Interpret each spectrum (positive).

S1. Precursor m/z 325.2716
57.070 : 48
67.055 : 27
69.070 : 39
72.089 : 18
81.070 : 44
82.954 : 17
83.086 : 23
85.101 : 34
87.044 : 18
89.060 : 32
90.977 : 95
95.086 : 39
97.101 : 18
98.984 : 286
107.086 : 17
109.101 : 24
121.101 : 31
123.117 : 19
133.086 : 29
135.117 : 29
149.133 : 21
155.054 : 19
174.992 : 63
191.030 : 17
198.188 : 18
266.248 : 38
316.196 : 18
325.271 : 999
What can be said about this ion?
Ion formula probably C18H38NaO3+. It comes off at 408 s.

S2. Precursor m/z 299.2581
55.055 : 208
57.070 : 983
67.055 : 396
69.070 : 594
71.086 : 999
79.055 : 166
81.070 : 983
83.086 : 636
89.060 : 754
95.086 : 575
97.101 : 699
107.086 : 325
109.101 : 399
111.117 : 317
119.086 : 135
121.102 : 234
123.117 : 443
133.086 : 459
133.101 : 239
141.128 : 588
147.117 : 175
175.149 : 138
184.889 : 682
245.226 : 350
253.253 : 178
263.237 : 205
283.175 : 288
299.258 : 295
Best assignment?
Likely formula C18H34O3 ([M+H]+, ion C18H35O3+). Confidence 0.79. It comes off at 414 s.
Peak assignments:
- m/z 299.258 C18H35O3+ precursor
- m/z 263.237 C18H31O+
- m/z 253.253 C17H33O+
- m/z 245.226 C18H29+
- m/z 147.117 C11H15+
- m/z 141.128 C9H17O+
- m/z 133.101 C10H13+
- m/z 123.117 C9H15+
- m/z 121.102 C9H13+
- m/z 119.086 C9H11+
- m/z 111.117 C8H15+
- m/z 109.101 C8H13+
- m/z 107.086 C8H11+
- m/z 97.101 C7H13+
- m/z 95.086 C7H11+
- m/z 83.086 C6H11+
- m/z 81.070 C6H9+
- m/z 79.055 C6H7+
- m/z 71.086 C5H11+
- m/z 69.070 C5H9+
- m/z 67.055 C5H7+
- m/z 57.070 C4H9+
- m/z 55.055 C4H7+
Candidates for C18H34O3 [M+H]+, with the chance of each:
- FA 18:1+1O, CCCCCCCCC1OC1CCCCCCCC(=O)O 6%
- 10-Oxooctadecanoic acid, CCCCCCCCC(=O)CCCCCCCCC(=O)O 4%
- not listed 90%

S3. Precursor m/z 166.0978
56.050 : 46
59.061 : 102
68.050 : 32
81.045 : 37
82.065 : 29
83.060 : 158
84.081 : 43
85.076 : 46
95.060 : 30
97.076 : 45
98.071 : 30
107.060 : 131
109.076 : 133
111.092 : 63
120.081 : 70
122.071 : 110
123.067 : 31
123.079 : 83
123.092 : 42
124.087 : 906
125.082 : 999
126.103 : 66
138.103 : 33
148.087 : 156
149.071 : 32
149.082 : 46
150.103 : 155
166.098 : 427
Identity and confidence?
Likely formula C8H11N3O ([M+H]+, ion C8H12N3O+). Confidence 0.86. It comes off at 421 s.
Peak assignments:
- m/z 166.098 C8H12N3O+ precursor
- m/z 148.087 C8H10N3+
- m/z 124.087 C6H10N3+
- m/z 123.092 C7H11N2+
- m/z 122.071 C6H8N3+
- m/z 111.092 C6H11N2+
- m/z 109.076 C6H9N2+
- m/z 107.060 C6H7N2+
- m/z 97.076 C5H9N2+
- m/z 85.076 C4H9N2+
- m/z 84.081 C5H10N+
- m/z 83.060 C4H7N2+
- m/z 59.061 C2H7N2+
- m/z 56.050 C3H6N+
Candidates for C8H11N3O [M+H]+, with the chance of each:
- N-(2,5-dimethylpyrimidin-4-yl)acetamide, CC(=O)Nc1nc(C)ncc1C (in silico) 9%
- CC(=O)Nc1cnc(C)nc1C (in silico) 4%
- CC(=O)Nc1nc(C)cnc1C (in silico) 4%
- not listed 83%

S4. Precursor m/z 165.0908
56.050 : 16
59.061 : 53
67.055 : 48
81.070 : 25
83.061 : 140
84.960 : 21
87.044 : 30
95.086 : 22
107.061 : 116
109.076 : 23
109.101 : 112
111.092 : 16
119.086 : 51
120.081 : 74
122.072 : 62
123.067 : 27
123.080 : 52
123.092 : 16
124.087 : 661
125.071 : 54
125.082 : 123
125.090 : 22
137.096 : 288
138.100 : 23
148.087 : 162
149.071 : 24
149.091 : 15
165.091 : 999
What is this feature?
Mass differences fit CO to 137.096. Low-mass fragments fit 148.087 C8H10N3+, 137.096 C9H13O+, 125.071 C6H9N2O+, 124.087 C6H10N3+, 122.072 C6H8N3+, 120.081 C8H10N+, 119.086 C9H11+, 109.101 C8H13+, 107.061 C6H7N2+, 67.055 C5H7+, 59.061 C2H7N2+. It comes off at 408 s.

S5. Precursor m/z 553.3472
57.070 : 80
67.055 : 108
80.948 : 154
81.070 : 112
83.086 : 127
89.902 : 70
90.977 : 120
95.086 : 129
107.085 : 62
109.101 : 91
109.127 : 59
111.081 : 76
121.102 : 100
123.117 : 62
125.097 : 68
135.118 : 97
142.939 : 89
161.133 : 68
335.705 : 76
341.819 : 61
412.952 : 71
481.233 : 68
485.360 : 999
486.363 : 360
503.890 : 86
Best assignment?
Low-mass fragments fit 161.133 C12H17+, 135.118 C10H15+, 125.097 C8H13O+, 123.117 C9H15+, 121.102 C9H13+, 111.081 C7H11O+, 109.101 C8H13+, 107.085 C8H11+, 95.086 C7H11+, 83.086 C6H11+, 81.070 C6H9+, 67.055 C5H7+, 57.070 C4H9+. It comes off at 423 s.

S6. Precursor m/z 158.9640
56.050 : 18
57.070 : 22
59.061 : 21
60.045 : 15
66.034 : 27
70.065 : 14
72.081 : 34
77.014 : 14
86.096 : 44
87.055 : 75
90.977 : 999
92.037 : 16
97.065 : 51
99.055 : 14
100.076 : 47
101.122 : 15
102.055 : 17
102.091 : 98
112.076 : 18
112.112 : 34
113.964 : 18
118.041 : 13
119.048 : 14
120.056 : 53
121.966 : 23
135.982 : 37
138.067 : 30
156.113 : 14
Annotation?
Likely inorganic or metal-containing ion. This scan alone may not settle the call. Confidence 0.78. It comes off at 405 s.

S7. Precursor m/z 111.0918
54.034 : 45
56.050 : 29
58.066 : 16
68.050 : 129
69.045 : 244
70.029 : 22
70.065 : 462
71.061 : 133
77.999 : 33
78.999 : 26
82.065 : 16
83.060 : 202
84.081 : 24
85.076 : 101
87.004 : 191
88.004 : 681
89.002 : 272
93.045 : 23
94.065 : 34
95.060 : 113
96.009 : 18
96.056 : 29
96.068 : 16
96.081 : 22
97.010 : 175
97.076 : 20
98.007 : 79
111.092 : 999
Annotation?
Ion formula C6H11N2+; adduct and structure open. It comes off at 410 s.

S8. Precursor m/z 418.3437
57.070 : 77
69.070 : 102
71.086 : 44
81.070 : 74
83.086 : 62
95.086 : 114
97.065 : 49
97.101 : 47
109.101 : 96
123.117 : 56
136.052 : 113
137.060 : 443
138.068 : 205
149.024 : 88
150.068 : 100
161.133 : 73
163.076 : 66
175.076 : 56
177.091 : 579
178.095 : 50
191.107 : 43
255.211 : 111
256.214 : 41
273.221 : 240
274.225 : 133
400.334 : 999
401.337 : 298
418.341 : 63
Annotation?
Mass differences fit H2O to 400.334. Low-mass fragments fit 161.133 C12H17+, 137.060 C8H9O2+, 123.117 C9H15+, 109.101 C8H13+, 95.086 C7H11+, 83.086 C6H11+, 81.070 C6H9+, 69.070 C5H9+, 57.070 C4H9+. Ranked ion formulas (unconfirmed): C25H44N3O2+ (score 0.23, explains 85%). It comes off at 417 s.

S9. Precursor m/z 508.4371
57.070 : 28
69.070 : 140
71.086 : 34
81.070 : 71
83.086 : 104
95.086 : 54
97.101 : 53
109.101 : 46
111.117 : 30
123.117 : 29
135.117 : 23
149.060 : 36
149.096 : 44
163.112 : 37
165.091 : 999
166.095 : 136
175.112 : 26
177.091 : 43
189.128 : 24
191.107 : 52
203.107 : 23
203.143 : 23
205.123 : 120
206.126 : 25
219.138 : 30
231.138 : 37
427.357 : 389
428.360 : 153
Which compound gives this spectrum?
Likely formula C31H54O4 ([M+NH4]+, ion C31H58NO4+). Confidence 0.84. It comes off at 410 s.
Peak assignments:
- m/z 427.357 C29H47O2+
- m/z 205.123 C13H17O2+
- m/z 191.107 C12H15O2+
- m/z 177.091 C11H13O2+
- m/z 165.091 C10H13O2+
- m/z 149.096 C10H13O+
- m/z 109.101 C8H13+
- m/z 97.101 C7H13+
- m/z 95.086 C7H11+
- m/z 83.086 C6H11+
- m/z 81.070 C6H9+
- m/z 69.070 C5H9+

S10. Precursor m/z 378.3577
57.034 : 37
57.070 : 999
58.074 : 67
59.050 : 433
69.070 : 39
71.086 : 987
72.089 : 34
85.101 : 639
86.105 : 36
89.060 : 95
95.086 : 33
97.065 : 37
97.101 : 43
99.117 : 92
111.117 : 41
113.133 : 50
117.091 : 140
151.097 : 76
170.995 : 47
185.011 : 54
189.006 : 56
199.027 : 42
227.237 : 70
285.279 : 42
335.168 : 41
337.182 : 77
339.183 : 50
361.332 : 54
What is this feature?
Tentatively 1-[1-(1-dodecoxypropan-2-yloxy)propan-2-yloxy]propan-2-ol, CCCCCCCCCCCCOCC(C)OCC(C)OCC(C)O or a related isomer (C21H44O4, [M+NH4]+). Confidence 0.68. It comes off at 423 s.
Peak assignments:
- m/z 361.332 C21H45O4+
- m/z 285.279 C18H37O2+
- m/z 151.097 C6H15O4+
- m/z 117.091 C6H13O2+
- m/z 113.133 C8H17+
- m/z 111.117 C8H15+
- m/z 99.117 C7H15+
- m/z 97.101 C7H13+
- m/z 85.101 C6H13+
- m/z 71.086 C5H11+
- m/z 59.050 C3H7O+
- m/z 57.070 C4H9+
Candidates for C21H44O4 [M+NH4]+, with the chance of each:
- 1-[1-(1-dodecoxypropan-2-yloxy)propan-2-yloxy]propan-2-ol, CCCCCCCCCCCCOCC(C)OCC(C)OCC(C)O 68%
- 2-[2-(2-dodecoxypropoxy)propoxy]propan-1-ol, CCCCCCCCCCCCOC(C)COC(C)COC(C)CO 8%
- not listed 24%

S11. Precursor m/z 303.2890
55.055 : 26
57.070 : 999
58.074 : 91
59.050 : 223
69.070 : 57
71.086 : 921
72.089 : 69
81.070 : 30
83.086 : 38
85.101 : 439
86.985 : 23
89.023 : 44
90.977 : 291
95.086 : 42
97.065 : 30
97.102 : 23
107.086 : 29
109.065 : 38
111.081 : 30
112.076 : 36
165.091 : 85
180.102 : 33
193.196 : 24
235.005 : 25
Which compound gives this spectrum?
Tentatively 1-(1-dodecoxypropan-2-yloxy)propan-2-ol, CCCCCCCCCCCCOCC(C)OCC(C)O or a related isomer (C18H38O3, [M+H]+). Confidence 0.52. It comes off at 409 s.
Peak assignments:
- m/z 95.086 C7H11+
- m/z 85.101 C6H13+
- m/z 71.086 C5H11+
- m/z 69.070 C5H9+
- m/z 59.050 C3H7O+
- m/z 57.070 C4H9+
Candidates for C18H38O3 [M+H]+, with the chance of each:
- 1-(1-dodecoxypropan-2-yloxy)propan-2-ol, CCCCCCCCCCCCOCC(C)OCC(C)O 52%
- 2-(2-dodecoxypropoxy)propan-1-ol, CCCCCCCCCCCCOC(C)COC(C)CO 8%
- 2-(2-tetradecoxyethoxy)ethanol, CCCCCCCCCCCCCCOCCOCCO 3%
- not listed 37%

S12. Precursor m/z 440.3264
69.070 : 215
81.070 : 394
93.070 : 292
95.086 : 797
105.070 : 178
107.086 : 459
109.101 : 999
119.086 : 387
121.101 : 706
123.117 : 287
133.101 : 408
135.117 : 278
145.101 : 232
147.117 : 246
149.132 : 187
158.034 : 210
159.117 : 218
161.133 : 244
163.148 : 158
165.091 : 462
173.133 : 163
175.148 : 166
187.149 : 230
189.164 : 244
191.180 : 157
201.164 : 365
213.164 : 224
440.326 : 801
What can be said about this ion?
Low-mass fragments fit 173.133 C13H17+, 163.148 C12H19+, 161.133 C12H17+, 159.117 C12H15+, 149.132 C11H17+, 147.117 C11H15+, 145.101 C11H13+, 135.117 C10H15+, 133.101 C10H13+, 123.117 C9H15+, 121.101 C9H13+, 119.086 C9H11+, 109.101 C8H13+, 107.086 C8H11+, 105.070 C8H9+, 95.086 C7H11+, 93.070 C7H9+, 81.070 C6H9+, 69.070 C5H9+. Ranked ion formulas (unconfirmed): C27H42N3O2+ (score 0.29, explains 100%). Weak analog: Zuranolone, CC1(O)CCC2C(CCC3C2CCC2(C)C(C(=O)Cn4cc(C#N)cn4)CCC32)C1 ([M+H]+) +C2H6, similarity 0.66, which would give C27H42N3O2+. It comes off at 416 s.

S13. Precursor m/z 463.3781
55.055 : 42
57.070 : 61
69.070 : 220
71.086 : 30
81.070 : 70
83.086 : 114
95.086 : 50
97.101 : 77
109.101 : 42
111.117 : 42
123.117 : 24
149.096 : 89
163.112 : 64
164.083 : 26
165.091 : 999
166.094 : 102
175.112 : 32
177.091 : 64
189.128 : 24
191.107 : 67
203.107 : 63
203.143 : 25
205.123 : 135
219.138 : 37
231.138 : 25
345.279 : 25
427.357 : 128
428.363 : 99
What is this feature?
Tentatively Cc1c(C)c2c(c(C)c1O)CCC(C)(CCCC(C)CCCC(C)(O)CCCC(C)(C)O)O2 or a related isomer (C29H50O4, [M+H]+). Confidence 0.51. It comes off at 408 s.
Peak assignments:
- m/z 427.357 C29H47O2+
- m/z 205.123 C13H17O2+
- m/z 203.107 C13H15O2+
- m/z 191.107 C12H15O2+
- m/z 177.091 C11H13O2+
- m/z 165.091 C10H13O2+
- m/z 163.112 C11H15O+
- m/z 149.096 C10H13O+
- m/z 111.117 C8H15+
- m/z 109.101 C8H13+
- m/z 97.101 C7H13+
- m/z 95.086 C7H11+
- m/z 83.086 C6H11+
- m/z 81.070 C6H9+
- m/z 69.070 C5H9+
- m/z 57.070 C4H9+
- m/z 55.055 C4H7+
Candidates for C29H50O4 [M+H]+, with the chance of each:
- Cc1c(C)c2c(c(C)c1O)CCC(C)(CCCC(C)CCCC(C)(O)CCCC(C)(C)O)O2 15%
- Cc1c(C)c2c(c(C)c1O)CCC(C)(CCCC(C)CC(O)CC(C)CCCC(C)(C)O)O2 5%
- not listed 80%

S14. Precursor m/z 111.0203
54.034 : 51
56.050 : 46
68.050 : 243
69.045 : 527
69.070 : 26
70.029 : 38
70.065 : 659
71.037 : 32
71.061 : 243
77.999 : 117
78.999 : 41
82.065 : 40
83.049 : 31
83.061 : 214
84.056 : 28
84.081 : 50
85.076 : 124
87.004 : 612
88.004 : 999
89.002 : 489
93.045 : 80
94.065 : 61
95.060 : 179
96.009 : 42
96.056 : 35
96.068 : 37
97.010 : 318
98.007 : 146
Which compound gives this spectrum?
Not annotated. It comes off at 414 s.

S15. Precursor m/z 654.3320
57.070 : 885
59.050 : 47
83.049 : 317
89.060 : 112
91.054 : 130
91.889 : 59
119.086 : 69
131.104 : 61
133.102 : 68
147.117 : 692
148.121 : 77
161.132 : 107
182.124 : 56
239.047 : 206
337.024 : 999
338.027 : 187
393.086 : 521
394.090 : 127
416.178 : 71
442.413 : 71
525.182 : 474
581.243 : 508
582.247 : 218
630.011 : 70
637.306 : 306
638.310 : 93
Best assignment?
Likely formula C33H50O8P2 ([M+NH4]+, ion C33H54NO8P2+). Confidence 0.76. It comes off at 405 s.
Peak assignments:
- m/z 637.306 C33H51O8P2+
- m/z 581.243 C29H43O8P2+
- m/z 525.182 C25H35O8P2+
- m/z 393.086 C15H23O8P2+
- m/z 337.024 C11H15O8P2+
- m/z 239.047 C11H12O4P+
- m/z 161.132 C12H17+
- m/z 147.117 C11H15+
- m/z 133.102 C10H13+
- m/z 119.086 C9H11+
- m/z 91.054 C7H7+
- m/z 83.049 C5H7O+
- m/z 59.050 C3H7O+
- m/z 57.070 C4H9+
Candidates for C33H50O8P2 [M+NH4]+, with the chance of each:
- CC(C)(C)c1ccc(OP2(=O)OCC3(CO2)COP(=O)(Oc2ccc(C(C)(C)C)cc2C(C)(C)C)OC3)c(C(C)(C)C)c1 39%
- not listed 61%

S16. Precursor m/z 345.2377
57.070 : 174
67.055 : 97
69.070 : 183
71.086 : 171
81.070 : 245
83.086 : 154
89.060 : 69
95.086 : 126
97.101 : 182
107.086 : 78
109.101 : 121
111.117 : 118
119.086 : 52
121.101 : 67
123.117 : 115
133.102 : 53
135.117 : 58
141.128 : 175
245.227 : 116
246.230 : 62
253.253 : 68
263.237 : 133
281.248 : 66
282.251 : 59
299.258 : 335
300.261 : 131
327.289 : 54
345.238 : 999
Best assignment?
Low-mass fragments fit 141.128 C9H17O+, 135.117 C10H15+, 133.102 C10H13+, 123.117 C9H15+, 121.101 C9H13+, 119.086 C9H11+, 111.117 C8H15+, 109.101 C8H13+, 107.086 C8H11+, 97.101 C7H13+, 95.086 C7H11+, 89.060 C4H9O2+, 83.086 C6H11+, 81.070 C6H9+, 71.086 C5H11+, 69.070 C5H9+, 67.055 C5H7+, 57.070 C4H9+. Commonly read as 89.060 (polyethylene glycol unit), though other structures fit. It comes off at 424 s.

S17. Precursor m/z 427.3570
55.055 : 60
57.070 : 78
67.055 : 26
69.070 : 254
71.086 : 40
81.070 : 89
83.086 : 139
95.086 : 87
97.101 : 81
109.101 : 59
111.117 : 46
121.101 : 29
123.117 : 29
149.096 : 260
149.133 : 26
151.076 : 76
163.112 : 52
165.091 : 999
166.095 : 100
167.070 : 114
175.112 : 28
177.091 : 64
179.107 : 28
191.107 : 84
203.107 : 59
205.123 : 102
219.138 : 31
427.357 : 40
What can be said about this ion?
Likely formula C29H46O2 ([M+H]+, ion C29H47O2+). Confidence 0.83. It comes off at 415 s.
Peak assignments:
- m/z 427.357 C29H47O2+ precursor
- m/z 205.123 C13H17O2+
- m/z 203.107 C13H15O2+
- m/z 191.107 C12H15O2+
- m/z 177.091 C11H13O2+
- m/z 165.091 C10H13O2+
- m/z 163.112 C11H15O+
- m/z 151.076 C9H11O2+
- m/z 149.096 C10H13O+
- m/z 111.117 C8H15+
- m/z 109.101 C8H13+
- m/z 97.101 C7H13+
- m/z 95.086 C7H11+
- m/z 83.086 C6H11+
- m/z 81.070 C6H9+
- m/z 69.070 C5H9+
- m/z 57.070 C4H9+
- m/z 55.055 C4H7+
Candidates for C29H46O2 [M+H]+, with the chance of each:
- CC(C)=CCCC(C)=CCCC(C)CCCC1(C)CCc2c(C)c(O)c(C)c(C)c2O1 49%
- not listed 51%

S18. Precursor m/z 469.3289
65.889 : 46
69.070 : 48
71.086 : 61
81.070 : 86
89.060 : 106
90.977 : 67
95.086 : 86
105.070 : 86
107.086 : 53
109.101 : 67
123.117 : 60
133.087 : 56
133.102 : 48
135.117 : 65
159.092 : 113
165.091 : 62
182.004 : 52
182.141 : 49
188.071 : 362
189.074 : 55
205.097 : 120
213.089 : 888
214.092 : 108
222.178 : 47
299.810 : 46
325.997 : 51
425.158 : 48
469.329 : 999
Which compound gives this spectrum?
Ion formula probably C28H46NaO4+. The call may need more than this one scan. Confidence 0.63. It comes off at 407 s.
Peak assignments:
- m/z 469.329 C28H46NaO4+ precursor
- m/z 213.089 C12H14NaO2+
- m/z 165.091 C10H13O2+
- m/z 135.117 C10H15+
- m/z 133.102 C10H13+
- m/z 123.117 C9H15+
- m/z 109.101 C8H13+
- m/z 107.086 C8H11+
- m/z 105.070 C8H9+
- m/z 95.086 C7H11+
- m/z 81.070 C6H9+
- m/z 71.086 C5H11+
- m/z 69.070 C5H9+

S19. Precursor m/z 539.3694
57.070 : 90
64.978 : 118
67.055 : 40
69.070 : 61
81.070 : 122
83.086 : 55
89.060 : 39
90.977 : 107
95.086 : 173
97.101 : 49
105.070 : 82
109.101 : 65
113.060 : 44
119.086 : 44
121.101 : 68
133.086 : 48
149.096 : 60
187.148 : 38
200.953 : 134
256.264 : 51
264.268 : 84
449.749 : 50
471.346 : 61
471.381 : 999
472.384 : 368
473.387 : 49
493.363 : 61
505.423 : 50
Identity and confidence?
Ion formula probably C32H52NaO5+. Another ion of the same compound would help confirm this. Confidence 0.68. It comes off at 420 s.
Peak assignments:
- m/z 149.096 C10H13O+
- m/z 121.101 C9H13+
- m/z 119.086 C9H11+
- m/z 113.060 C6H9O2+
- m/z 109.101 C8H13+
- m/z 105.070 C8H9+
- m/z 97.101 C7H13+
- m/z 95.086 C7H11+
- m/z 83.086 C6H11+
- m/z 81.070 C6H9+
- m/z 69.070 C5H9+
- m/z 57.070 C4H9+

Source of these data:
Sample origin: Homo sapiens
Instrument: Q Exactive
Study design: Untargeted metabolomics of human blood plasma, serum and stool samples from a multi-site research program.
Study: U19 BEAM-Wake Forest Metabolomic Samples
Tags: Serum, Plasma, Fecal
